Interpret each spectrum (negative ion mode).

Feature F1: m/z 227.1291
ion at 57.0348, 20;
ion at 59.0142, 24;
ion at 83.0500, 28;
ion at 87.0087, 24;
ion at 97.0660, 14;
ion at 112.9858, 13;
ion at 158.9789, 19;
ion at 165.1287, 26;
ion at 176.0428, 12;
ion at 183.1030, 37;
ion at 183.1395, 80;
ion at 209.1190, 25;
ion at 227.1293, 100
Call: Ion C12H19O4-, likely [M-H]- of C12H20O4; structure open. The spectrum may be mixed. tR 875 s. Energy setting: 28.
Assigned peaks: 227.1293 = C12H19O4- precursor | 209.1190 = C12H17O3- (loss of H2O) | 183.1395 = C11H19O2- (loss of CO2) | 183.1030 = C10H15O3- (loss of C2H4O) | 165.1287 = C11H17O- (loss of CH2O3) | 97.0660 = C6H9O- (loss of C6H10O3) | 87.0087 = C3H3O3- (loss of C9H16O) | 83.0500 = C5H7O- (loss of C7H12O3) | 59.0142 = C2H3O2- (loss of C10H16O2) | 57.0348 = C3H5O- (loss of C9H14O3)

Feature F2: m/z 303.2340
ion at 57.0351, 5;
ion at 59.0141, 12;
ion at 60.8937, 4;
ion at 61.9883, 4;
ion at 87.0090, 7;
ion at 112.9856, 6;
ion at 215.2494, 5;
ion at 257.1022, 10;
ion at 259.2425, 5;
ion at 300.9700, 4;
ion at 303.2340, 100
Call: Ion formula probably C20H31O2-. This scan alone may not settle the call. tR 869 s. Energy setting: 28.

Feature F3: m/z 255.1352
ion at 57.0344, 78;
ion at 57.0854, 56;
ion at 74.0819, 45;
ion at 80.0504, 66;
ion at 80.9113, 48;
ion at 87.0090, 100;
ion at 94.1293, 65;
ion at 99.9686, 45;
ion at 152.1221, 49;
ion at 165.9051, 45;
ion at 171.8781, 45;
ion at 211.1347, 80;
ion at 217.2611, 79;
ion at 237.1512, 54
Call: Ion formula probably C12H19N2O4-. This scan alone may not settle the call. The spectrum may be mixed. tR 872 s. Energy setting: 28.

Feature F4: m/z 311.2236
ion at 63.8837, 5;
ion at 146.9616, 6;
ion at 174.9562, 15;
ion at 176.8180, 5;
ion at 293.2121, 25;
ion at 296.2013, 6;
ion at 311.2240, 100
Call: Ion formula probably C18H31O4-. The spectrum may be mixed. tR 872 s. Energy setting: 28.

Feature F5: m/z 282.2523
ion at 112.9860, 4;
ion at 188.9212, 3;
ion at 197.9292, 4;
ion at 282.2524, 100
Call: Ion formula probably C18H33O2-. The selected precursor is its M+1 isotope peak. tR 873 s. Energy setting: 28.

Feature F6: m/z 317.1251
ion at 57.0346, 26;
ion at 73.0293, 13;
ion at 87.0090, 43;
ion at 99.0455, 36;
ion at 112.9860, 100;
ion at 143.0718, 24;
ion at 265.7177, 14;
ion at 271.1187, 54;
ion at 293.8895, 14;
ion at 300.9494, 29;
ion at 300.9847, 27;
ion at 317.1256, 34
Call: Composition C14H21O8-; not identified further. The spectrum may be mixed. tR 870 s. Energy setting: 28.
Assigned peaks: 317.1256 = C14H21O8- precursor | 271.1187 = C13H19O6- (loss of CH2O2) | 143.0718 = C7H11O3- (loss of C7H10O5) | 99.0455 = C5H7O2- | 87.0090 = C3H3O3- | 73.0293 = C3H5O2- | 57.0346 = C3H5O-

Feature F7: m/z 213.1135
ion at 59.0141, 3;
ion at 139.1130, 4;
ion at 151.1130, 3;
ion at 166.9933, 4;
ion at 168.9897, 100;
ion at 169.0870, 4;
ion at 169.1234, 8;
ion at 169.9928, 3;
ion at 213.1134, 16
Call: Ion formula probably C11H17O4-. Another ion of the same compound would help confirm this. Much of the strong signal is not assigned to this ion. The spectrum may be mixed. tR 875 s. Energy setting: 28.

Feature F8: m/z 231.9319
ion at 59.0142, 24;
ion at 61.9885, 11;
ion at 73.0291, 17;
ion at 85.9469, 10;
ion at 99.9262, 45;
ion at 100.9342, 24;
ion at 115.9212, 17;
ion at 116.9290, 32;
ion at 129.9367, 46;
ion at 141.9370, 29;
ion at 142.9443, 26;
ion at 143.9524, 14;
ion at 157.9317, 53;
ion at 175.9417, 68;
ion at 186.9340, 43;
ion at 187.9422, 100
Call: Reads as inorganic or metal-containing ion. tR 871 s. Energy setting: 28.

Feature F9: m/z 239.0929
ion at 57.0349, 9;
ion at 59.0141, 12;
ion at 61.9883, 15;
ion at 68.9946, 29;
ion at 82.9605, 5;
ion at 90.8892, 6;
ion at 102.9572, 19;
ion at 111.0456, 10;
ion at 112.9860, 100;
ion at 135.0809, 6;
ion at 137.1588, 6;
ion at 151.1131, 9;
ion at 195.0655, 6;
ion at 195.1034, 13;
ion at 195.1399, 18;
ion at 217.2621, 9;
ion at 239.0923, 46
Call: Composition C12H15O5-; not identified further. Another ion of the same compound would help confirm this. Much of the strong signal is not assigned to this ion. The spectrum may be mixed. tR 867 s. Energy setting: 28.

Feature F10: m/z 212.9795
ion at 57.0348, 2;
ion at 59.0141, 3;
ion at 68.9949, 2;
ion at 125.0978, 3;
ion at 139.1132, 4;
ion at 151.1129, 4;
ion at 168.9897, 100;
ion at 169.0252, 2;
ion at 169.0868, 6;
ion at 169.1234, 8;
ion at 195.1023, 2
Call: [M-H]- of C4HF7O2; best candidate, uncertain: PFBA, O=C(O)C(F)(F)C(F)(F)C(F)(F)F. Likely class: Alkyl halides. The spectrum may be mixed. tR 873 s. Energy setting: 28.
Structure candidates for C4HF7O2 [M-H]-, most likely first: PFBA, O=C(O)C(F)(F)C(F)(F)C(F)(F)F 57% | not listed 43%
Assigned peaks: 168.9897 = C3F7- (loss of CO2)

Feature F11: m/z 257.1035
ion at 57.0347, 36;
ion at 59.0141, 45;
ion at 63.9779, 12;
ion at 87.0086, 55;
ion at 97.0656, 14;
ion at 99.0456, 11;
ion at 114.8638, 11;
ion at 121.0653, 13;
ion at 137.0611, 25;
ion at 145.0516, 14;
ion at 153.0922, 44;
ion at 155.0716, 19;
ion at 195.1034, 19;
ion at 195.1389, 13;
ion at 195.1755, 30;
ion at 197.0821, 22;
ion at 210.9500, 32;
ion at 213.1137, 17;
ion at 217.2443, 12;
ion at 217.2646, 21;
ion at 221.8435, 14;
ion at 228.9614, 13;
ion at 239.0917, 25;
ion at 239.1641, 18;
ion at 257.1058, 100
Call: Mass differences fit H2O to 239.0917, CO2 to 213.1137, C2H4O2 to 197.0821. Ranked ion formulas (unconfirmed): C12H17O6- 0.95. Under C12H17O6-: assigned ions: 213.1137 C11H17O4-, 197.0821 C10H13O4-, 195.1034 C11H15O3-, 155.0716 C8H11O3-, 153.0922 C9H13O2-, 145.0516 C6H9O4-, 137.0611 C8H9O2-, 121.0653 C8H9O-, 99.0456 C5H7O2-, 97.0656 C6H9O-, 87.0086 C3H3O3-, 59.0141 C2H3O2-, 57.0347 C3H5O-. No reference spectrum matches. tR 867 s. Energy setting: 28.

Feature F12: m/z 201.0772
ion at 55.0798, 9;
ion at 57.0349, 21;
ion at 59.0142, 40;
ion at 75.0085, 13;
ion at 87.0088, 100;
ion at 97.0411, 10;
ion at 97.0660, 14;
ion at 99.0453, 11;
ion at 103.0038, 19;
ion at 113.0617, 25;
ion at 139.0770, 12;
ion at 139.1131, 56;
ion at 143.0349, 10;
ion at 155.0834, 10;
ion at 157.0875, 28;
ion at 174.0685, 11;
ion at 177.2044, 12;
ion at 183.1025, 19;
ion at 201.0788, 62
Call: Ion formula probably C9H13O5-. This scan alone may not settle the call. The spectrum may be mixed. tR 875 s. Energy setting: 28.
Assigned peaks: 201.0788 = C9H13O5- precursor | 157.0875 = C8H13O3- (loss of CO2) | 143.0349 = C6H7O4- (loss of C3H6O) | 139.0770 = C8H11O2- (loss of CH2O3) | 113.0617 = C6H9O2- (loss of C3H4O3) | 103.0038 = C3H3O4- (loss of C6H10O) | 99.0453 = C5H7O2- (loss of C4H6O3) | 97.0660 = C6H9O- (loss of C3H4O4) | 87.0088 = C3H3O3- (loss of C6H10O2) | 75.0085 = C2H3O3- (loss of C7H10O2) | 59.0142 = C2H3O2- (loss of C7H10O3) | 57.0349 = C3H5O- (loss of C6H8O4)

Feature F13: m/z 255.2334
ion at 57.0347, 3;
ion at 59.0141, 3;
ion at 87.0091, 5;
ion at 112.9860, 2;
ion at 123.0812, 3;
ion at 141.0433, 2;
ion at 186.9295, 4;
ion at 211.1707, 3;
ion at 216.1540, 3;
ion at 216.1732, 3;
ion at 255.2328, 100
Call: Ion formula probably C16H31O2-. Possibly formed in the source. tR 869 s. Energy setting: 28.

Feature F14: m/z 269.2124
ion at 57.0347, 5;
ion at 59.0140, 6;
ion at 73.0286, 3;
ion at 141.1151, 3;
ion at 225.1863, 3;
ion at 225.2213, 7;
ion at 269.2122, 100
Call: Ion formula probably C16H29O3-. The spectrum may be mixed. tR 874 s. Energy setting: 28.
Structure candidates for C16H30O3 [M-H]-, most likely first: 8-methyl-4-(4-methylpentyl)-3-oxononanoic acid, CC(C)CCCC(CCCC(C)C)C(=O)CC(=O)O 12% | not listed 88%
Assigned peaks: 269.2122 = C16H29O3- precursor | 225.1863 = C14H25O2- (loss of C2H4O) | 59.0140 = C2H3O2- | 57.0347 = C3H5O-

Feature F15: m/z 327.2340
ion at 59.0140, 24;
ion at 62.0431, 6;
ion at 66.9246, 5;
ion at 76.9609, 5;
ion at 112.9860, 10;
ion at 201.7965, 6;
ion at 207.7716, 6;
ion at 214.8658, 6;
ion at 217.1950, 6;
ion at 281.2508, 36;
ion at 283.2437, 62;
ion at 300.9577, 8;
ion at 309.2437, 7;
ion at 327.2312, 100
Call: Mass differences fit CO2 to 283.2437. By mass alone: 59.0140 C2H3O2-. Formula: undetermined. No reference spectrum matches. tR 868 s. Energy setting: 28.

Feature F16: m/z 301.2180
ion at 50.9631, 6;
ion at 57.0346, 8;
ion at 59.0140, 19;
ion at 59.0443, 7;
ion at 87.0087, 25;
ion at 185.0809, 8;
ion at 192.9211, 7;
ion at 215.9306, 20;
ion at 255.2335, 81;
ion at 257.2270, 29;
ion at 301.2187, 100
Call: Composition C20H29O2-; not identified further. The spectrum may be mixed. tR 874 s. Energy setting: 28.

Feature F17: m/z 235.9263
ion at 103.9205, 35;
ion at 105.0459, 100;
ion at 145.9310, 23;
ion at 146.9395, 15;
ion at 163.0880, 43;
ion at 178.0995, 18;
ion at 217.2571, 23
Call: Reads as inorganic or metal-containing ion. The spectrum may be mixed. tR 875 s. Energy setting: 28.

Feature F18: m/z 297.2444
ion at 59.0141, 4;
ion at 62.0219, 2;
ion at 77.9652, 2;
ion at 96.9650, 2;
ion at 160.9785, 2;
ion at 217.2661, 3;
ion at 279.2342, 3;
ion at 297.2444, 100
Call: Composition C18H33O3-; not identified further. tR 871 s. Energy setting: 28.

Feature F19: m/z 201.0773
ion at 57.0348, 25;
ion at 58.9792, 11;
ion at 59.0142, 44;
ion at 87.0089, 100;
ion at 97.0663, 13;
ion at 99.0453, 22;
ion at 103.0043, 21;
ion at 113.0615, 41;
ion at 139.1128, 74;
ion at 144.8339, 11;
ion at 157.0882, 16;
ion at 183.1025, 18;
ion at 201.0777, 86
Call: Ion formula probably C9H13O5-. This scan alone may not settle the call. The spectrum may be mixed. tR 866 s. Energy setting: 28.
Assigned peaks: 201.0777 = C9H13O5- precursor | 157.0882 = C8H13O3- (loss of CO2) | 113.0615 = C6H9O2- (loss of C3H4O3) | 103.0043 = C3H3O4- (loss of C6H10O) | 99.0453 = C5H7O2- (loss of C4H6O3) | 97.0663 = C6H9O- (loss of C3H4O4) | 87.0089 = C3H3O3- (loss of C6H10O2) | 59.0142 = C2H3O2- (loss of C7H10O3) | 57.0348 = C3H5O- (loss of C6H8O4)

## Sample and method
Sample origin: Mus musculus
MS platform: Thermo Q Exactive HF hybrid Orbitrap
Sample metadata: material: liver; medium: standard chow diet
Dataset: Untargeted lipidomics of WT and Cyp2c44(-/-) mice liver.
